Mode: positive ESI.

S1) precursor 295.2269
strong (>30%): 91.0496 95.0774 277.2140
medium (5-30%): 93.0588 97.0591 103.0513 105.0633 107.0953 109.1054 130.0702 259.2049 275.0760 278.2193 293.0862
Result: Ion formula probably C18H31O3+. Much of the strong signal is not assigned to this ion. Eluted at 14.1 min.

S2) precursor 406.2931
strong (>30%): 335.2366 [C24H31O+ loss of H9NO3] 336.2382 352.2639 [C24H34NO+ loss of 3 H2O] 353.2482 [C24H33O2+ loss of 2 H2O + NH3] 370.2737 [C24H36NO2+ loss of 2 H2O]
medium (5-30%): 119.0824 143.0797 317.2274 [C24H29+ loss of H11NO4] 318.2245 354.2596 [C20H36NO4+ loss of C4H4] 371.2643 372.2782 388.2810 [C24H38NO3+ loss of H2O] 389.2831
Result: Ion formula probably C24H40NO4+. Eluted at 13.1 min.
Structure candidates for C24H39NO4 [M+H]+, most likely first: CC(CCC(N)=O)C1CCC2C3C(=O)CC4CC(O)CCC4(C)C3CC(O)C12C (in silico): 0.18; none of these: 0.82

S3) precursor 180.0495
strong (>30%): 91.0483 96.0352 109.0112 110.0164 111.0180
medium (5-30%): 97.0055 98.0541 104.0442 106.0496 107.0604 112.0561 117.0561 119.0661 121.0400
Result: Ion formula probably C9H10NOS+. This scan alone may not settle the call. Much of the strong signal is not assigned to this ion. Eluted at 12.3 min.

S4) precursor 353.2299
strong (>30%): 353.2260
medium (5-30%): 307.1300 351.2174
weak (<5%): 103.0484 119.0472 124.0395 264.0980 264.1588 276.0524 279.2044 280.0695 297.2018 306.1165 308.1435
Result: Ion formula C18H34NaO5+; adduct and structure open. This ion alone may not settle the call. Eluted at 14.0 min.

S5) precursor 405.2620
strong (>30%): 323.2341 [C23H31O+ loss of CH6O4] 351.2288 [C24H31O2+ loss of 3 H2O] 369.2427 [C24H33O3+ loss of 2 H2O]
medium (5-30%): 105.0682 [C8H9+] 305.2265 [C23H29+] 306.2339 315.2085 [C24H27+ loss of H10O5] 324.2358 333.2166 [C24H29O+ loss of H8O4] 341.2369 352.2323 370.2459 387.2546 [C24H35O4+ loss of H2O] 388.2542
Result: C24H37O5+; most likely C24H36O5 as [M+H]+. No structure assigned. Eluted at 14.0 min.
Structure candidates for C24H36O5 [M+H]+, most likely first: 7beta-hydroxy-3,12-dioxo-5beta-cholan-24-oate, CC(CCC(=O)O)C1CCC2C3C(O)CC4CC(=O)CCC4(C)C3CC(=O)C12C: 0.29; 2beta,3beta-Dihydroxy-6-oxo-5alpha-chol-7-en-24-oic acid, CC(CCC(=O)O)C1CCC2C3=CC(=O)C4CC(O)C(O)CC4(C)C3CCC21C: 0.04; 6,7-diketolithocholic acid, CC(CCC(=O)O)C1CCC2C3C(=O)C(=O)C4CC(O)CCC4(C)C3CCC12C: 0.04; none of these: 0.63

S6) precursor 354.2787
strong (>30%): 337.2521 [C24H33O+ loss of NH3] 354.2742 [C24H36NO+ (precursor)]
medium (5-30%): 93.0628 95.0811 105.0694 [C8H9+] 119.0849 [C9H11+] 295.2138 319.2417 [C24H31+ loss of H2O + NH3] 320.2506 338.2531
weak (<5%): 118.0651 [C8H8N+] 265.1884 335.1012 339.2441
Result: Ion formula probably C24H36NO+. Eluted at 14.5 min.

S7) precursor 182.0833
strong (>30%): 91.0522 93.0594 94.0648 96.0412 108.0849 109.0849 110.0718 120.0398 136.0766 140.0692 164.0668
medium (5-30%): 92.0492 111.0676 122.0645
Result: Ion formula C9H12NO3+; adduct and structure open. This scan alone may not settle the call. Much of the strong signal is not assigned to this ion. Eluted at 13.8 min.

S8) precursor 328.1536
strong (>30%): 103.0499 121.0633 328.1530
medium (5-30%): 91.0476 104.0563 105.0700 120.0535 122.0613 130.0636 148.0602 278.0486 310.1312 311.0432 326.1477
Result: Ion formula probably C19H22NO4+. Eluted at 12.8 min.

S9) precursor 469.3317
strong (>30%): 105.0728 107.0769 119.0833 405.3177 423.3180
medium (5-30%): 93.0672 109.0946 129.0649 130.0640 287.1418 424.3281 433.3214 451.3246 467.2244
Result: Ion formula probably C30H45O4+. Much of the strong signal is not assigned to this ion. Eluted at 12.6 min.

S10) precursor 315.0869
strong (>30%): 315.0847 [C17H15O6+ (precursor)]
medium (5-30%): 281.0452 [C16H9O5+ loss of CH6O] 282.0526 285.0427 300.0599
weak (<5%): 95.0769 117.0636 127.1277 253.0574 255.0867 283.0532 298.0570 301.0733 313.0673
Result: C17H15O6+; most likely C17H14O6 as [M+H]+. No structure assigned. Eluted at 13.5 min.
Structure candidates for C17H14O6 [M+H]+, most likely first: Flavone + 2O + 2MeO, COc1c(-c2ccccc2)oc2c(OC)c(O)cc(O)c2c1=O: 0.10; none of these: 0.90

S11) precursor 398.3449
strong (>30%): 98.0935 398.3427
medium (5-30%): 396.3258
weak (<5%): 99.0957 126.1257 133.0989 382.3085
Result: Ion formula C27H44NO+; adduct and structure open. Eluted at 12.8 min.

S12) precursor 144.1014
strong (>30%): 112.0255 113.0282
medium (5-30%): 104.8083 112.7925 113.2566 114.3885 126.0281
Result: Ion formula C7H14NO2+; adduct and structure open. Much of the strong signal is not assigned to this ion. Eluted at 13.3 min.

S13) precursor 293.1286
strong (>30%): 91.0494 [C2H7N2O2+] 265.1338 [C17H17N2O+ loss of CO] 293.1317
medium (5-30%): 92.0503 103.0533 [C8H7+] 116.0531 117.0559 118.0642 [C8H8N+] 119.0818 120.0731 266.1357 277.1015 290.1561 291.1844
Result: C18H17N2O2+; most likely C18H16N2O2 as [M+H]+. No structure assigned. Eluted at 13.2 min.

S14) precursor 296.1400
strong (>30%): 103.0527 [C8H7+] 120.0807 [C8H10N+] 296.1410 [C17H18N3O2+ (precursor)]
medium (5-30%): 91.0500 [C2H7N2O2+] 104.0508 [C7H6N+] 113.0362 [C9H5+] 115.0565 121.0841 125.0695 [C6H9N2O+] 130.0681 144.0754 [C5H10N3O2+] 267.1518 268.1403 [C16H18N3O+ loss of CO] 277.0832
Result: Ion formula probably C17H18N3O2+. Eluted at 12.1 min.

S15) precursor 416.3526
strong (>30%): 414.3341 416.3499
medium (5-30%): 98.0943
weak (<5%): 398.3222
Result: C27H46NO2+; most likely C27H45NO2 as [M+H]+. No structure assigned. Eluted at 12.1 min.

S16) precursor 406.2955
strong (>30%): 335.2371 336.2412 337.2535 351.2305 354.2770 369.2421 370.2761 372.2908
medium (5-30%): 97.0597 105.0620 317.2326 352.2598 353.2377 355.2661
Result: Ion formula probably C24H40NO4+. Eluted at 14.3 min.

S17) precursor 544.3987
strong (>30%): 398.3385 [C27H44NO+] 544.3955 [C33H54NO5+ (precursor)]
medium (5-30%): 98.0962 [C6H12N+] 399.3466 [C24H47O4+]
weak (<5%): 380.3317 [C27H42N+] 400.3382 [C23H46NO4+] 542.3548
Result: Ion formula probably C33H54NO5+. Likely class: Steroids and steroid derivatives. Eluted at 12.0 min.
Structure candidates for C33H53NO5 [M+H]+, most likely first: CC1CCC2C(C)C3CCC4C(CC5C4CC(O)C4CC(OC(=O)CCCCC(=O)O)CCC45C)C3CN2C1 (in silico): 0.11; CC1CCC2C(C)C3C(CC4C5CC=C6CC(OC7OC(C)C(O)C(O)C7O)CCC6(C)C5CCC43C)N2C1 (in silico): 0.03; none of these: 0.86

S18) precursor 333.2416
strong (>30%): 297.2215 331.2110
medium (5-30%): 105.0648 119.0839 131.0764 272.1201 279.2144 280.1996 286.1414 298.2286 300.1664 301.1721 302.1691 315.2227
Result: Ion formula probably C21H33O3+. Eluted at 14.1 min.

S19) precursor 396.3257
strong (>30%): 396.3236 [C27H42NO+ (precursor)]
medium (5-30%): 98.0941 [C6H12N+] 380.2935 [C26H38NO+ loss of CH4] 394.3092
weak (<5%): 105.0638 150.1235 281.2303 324.2425 352.2633 [C24H34NO+ loss of C3H8] 364.2900 366.2809 [C25H36NO+ loss of C2H6] 381.2996 382.3096 [C26H40NO+ loss of CH2] 394.1693
Result: C27H42NO+; most likely C27H41NO as [M+H]+. No structure assigned. Eluted at 12.6 min.
Structure candidates for C27H41NO [M+H]+, most likely first: CC1CCC2C(C)C3=C(CN2C1)C1CC2C(CC=C4CC(O)CCC42C)C1CC3 (in silico): 0.06; CC1CCC2C(C)C3=C(CC4C5CCC6CC(=O)CCC6(C)C5CCC34C)N2C1: 0.04; none of these: 0.90

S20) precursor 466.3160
strong (>30%): 337.2510 [C24H33O+] 412.2849 [C26H38NO3+ loss of 3 H2O] 413.2867
medium (5-30%): 105.0685 [C8H9+] 319.2365 338.2532 414.2911 430.2946 [C26H40NO4+ loss of 2 H2O] 431.2842
weak (<5%): 109.0975 464.2679
Result: Tentatively glycocholic acid, CC(CCC(=O)NCC(=O)O)C1CCC2C3C(O)CC4CC(O)CCC4(C)C3CC(O)C12C (C26H43NO6, [M+H]+). Eluted at 14.3 min.
Structure candidates for C26H43NO6 [M+H]+, most likely first: glycocholic acid, CC(CCC(=O)NCC(=O)O)C1CCC2C3C(O)CC4CC(O)CCC4(C)C3CC(O)C12C: 0.56; CC(CCC(=O)NCC(=O)O)C1CCC2C3(O)CCC4CC(O)CCC4(C)C3CC(O)C12C: 0.12; none of these: 0.32

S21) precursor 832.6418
strong (>30%): 337.2513 [C24H33O+] 354.2777 [C24H36NO+] 355.2813 [C21H39O4+] 408.3089 409.3112 815.6108 [C48H83N2O8+ loss of NH3] 816.6147 817.6169
medium (5-30%): 319.2413 [C24H31+] 338.2541 356.2830 372.2876 373.2906 410.3162
Result: Ion formula probably C48H86N3O8+. This ion alone may not settle the call. Eluted at 14.4 min.

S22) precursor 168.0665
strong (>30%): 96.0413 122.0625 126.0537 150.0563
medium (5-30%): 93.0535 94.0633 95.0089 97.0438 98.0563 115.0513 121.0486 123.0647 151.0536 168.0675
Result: Ion formula probably C8H10NO3+. Eluted at 12.0 min.

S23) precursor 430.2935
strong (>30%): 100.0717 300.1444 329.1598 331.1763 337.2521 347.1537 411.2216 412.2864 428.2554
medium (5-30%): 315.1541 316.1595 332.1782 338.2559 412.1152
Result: Ion formula C24H41NNaO4+; adduct and structure open. This ion alone may not settle the call. Eluted at 14.4 min.

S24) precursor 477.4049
strong (>30%): 477.4028 [C29H53N2O3+ (precursor)]
medium (5-30%): 441.3828 [C29H49N2O+ loss of 2 H2O] 459.3901 [C29H51N2O2+ loss of H2O]
weak (<5%): 107.0840 [C8H11+] 109.0992 [C8H13+] 133.1021 [C10H13+] 136.0670 296.1401 315.1860 331.0957 442.3752 460.3969 461.3881 475.2177
Result: Ion formula probably C29H53N2O3+. Eluted at 13.7 min.
Structure candidates for C29H52N2O3 [M+H]+, most likely first: Xestospongin b, CC1CN2CCCC3CCCCCCC4CCN5CCCC(O)(CCCCCCC1OC32)C5O4: 0.21; none of these: 0.79

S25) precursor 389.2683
strong (>30%): 335.2326 [C24H31O+ loss of 3 H2O] 353.2454 [C24H33O2+ loss of 2 H2O] 355.2656 371.2550 [C24H35O3+ loss of H2O]
medium (5-30%): 105.0678 [C8H9+] 109.0610 115.0487 119.0810 317.1253 317.2132 [C20H29O3+ loss of C4H8O] 354.2451 370.2578 372.2598 387.1466
Result: Ion formula probably C24H37O4+. Eluted at 13.9 min.
Structure candidates for C24H36O4 [M+H]+, most likely first: 3,12-Diketocholanic acid, CC(CCC(=O)O)C1CCC2C3CCC4CC(=O)CCC4(C)C3CC(=O)C12C: 0.10; 3beta-Hydroxy-11-oxo-5beta-chol-8-en-24-oic Acid, CC(CCC(=O)O)C1CCC2C3=C(C(=O)CC21C)C1(C)CCC(O)CC1CC3: 0.06; 3alpha-Hydroxy-15-oxo-5beta-chol-8-en-24-oic Acid, CC(CCC(=O)O)C1CC(=O)C2C3=C(CCC21C)C1(C)CCC(O)CC1CC3: 0.04; CC(CCC(=O)O)C1CC(=O)C2=C3CCC4CC(O)CCC4(C)C3CCC21C: 0.04; none of these: 0.76

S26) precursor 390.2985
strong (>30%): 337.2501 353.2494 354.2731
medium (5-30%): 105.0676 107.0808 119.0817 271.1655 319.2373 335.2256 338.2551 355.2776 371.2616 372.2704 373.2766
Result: Ion formula probably C24H40NO3+. This scan alone may not settle the call. Eluted at 14.5 min.

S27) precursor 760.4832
strong (>30%): 383.3296 [C27H43O+] 384.3198 401.3410 [C27H45O2+] 402.3448 545.3884 743.4134
medium (5-30%): 325.1855 [C14H29O8+] 349.2318 [C21H33O4+] 361.1447 400.3578 [C27H46NO+] 414.1256 459.2368 [C19H39O12+] 462.1906 [C20H32NO11+] 744.4036
Result: Ion formula probably C39H70NO13+. Eluted at 13.5 min.

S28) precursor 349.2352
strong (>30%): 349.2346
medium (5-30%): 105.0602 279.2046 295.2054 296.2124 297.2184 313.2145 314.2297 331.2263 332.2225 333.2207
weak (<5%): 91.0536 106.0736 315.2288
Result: Ion formula probably C21H33O4+. Eluted at 13.4 min.

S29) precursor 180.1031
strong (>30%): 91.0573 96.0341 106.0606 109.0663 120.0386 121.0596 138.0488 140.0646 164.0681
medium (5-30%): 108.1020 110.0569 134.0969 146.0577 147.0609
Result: Ion formula probably C10H14NO2+. This scan alone may not settle the call. Much of the strong signal is not assigned to this ion. Eluted at 13.8 min.

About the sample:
Source: Bacteria (unidentified marine isolate)
Mass spectrometer: micrOTOF-Q II
Setting: cnidarian-associated
Method: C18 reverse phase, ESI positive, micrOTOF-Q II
Medium: A1 liquid medium
Insecticidal activity class: C
Material: bacterial culture extract
Extract: ethyl acetate
Project: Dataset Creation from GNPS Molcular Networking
Keywords: Marine, Bacteria
Repository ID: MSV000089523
